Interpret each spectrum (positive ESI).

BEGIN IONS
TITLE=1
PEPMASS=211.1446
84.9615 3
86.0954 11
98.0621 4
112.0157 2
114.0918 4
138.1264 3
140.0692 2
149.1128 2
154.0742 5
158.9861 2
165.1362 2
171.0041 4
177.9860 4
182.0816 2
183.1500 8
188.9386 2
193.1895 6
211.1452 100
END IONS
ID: Ion formula C11H19N2O2+; adduct and structure open. tR 286 s.

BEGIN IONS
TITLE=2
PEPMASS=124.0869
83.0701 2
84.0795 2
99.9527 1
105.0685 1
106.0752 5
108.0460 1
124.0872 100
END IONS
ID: Ion formula probably C6H10N3+. This scan alone may not settle the call. tR 313 s.

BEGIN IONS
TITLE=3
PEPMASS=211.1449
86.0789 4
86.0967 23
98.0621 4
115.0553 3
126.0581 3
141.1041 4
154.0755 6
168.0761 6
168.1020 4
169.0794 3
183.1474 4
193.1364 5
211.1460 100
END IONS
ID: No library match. Tentative formulas, best first: C11H19N2O2+ (31% of fragment height). If right, neutral C11H18N2O2, [M+H]+. Assuming C11H19N2O2+: fragment formulas: 168.1020 C9H14NO2+, 115.0553 C9H7+, 86.0967 C5H12N+. tR 381 s.

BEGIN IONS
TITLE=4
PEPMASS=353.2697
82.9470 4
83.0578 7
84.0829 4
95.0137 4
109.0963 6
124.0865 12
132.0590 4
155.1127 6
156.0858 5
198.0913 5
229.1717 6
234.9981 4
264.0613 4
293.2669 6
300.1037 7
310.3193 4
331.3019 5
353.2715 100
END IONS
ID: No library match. No formula scored well. Small ions: 124.0865 C6H10N3+, 95.0137 C5H3O2+. tR 384 s.

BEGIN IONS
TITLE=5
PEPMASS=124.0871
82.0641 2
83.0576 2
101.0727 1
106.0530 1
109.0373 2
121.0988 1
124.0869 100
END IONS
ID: Ion formula C6H10N3+; adduct and structure open. tR 390 s.

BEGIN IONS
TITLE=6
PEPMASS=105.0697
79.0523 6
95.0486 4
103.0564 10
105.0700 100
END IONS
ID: Ion formula C8H9+; adduct and structure open. This scan alone may not settle the call. tR 399 s.

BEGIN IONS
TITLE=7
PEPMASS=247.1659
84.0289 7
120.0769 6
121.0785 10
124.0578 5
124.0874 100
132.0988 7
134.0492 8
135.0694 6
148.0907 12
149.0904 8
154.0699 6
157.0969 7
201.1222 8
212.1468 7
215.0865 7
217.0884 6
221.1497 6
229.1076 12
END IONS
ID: Ion formula C12H19N6+; adduct and structure open. This scan alone may not settle the call. (p = 0.90). tR 400 s.
Peak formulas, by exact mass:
- 221.1497 C10H17N6+ loss of C2H2
- 124.0874 C6H10N3+ loss of C6H9N3

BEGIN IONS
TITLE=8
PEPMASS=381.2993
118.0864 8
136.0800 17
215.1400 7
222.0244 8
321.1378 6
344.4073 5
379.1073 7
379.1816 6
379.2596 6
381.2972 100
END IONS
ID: Ion formula C21H42NaO4+; adduct and structure open. This ion alone may not settle the call. tR 431 s.

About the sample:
Organism or sample type: Escherichia coli
Acquired on: maXis 4G
Study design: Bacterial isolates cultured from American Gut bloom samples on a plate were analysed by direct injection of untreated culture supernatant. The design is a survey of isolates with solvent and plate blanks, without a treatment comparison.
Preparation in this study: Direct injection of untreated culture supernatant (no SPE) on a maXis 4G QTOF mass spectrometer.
Method: direct injection, maXis 4G
Extract: untreated, no SPE
Material: culture supernatant
Setting: American Gut bloom isolates
Title: AMG Bloom Attack untreated supernatant
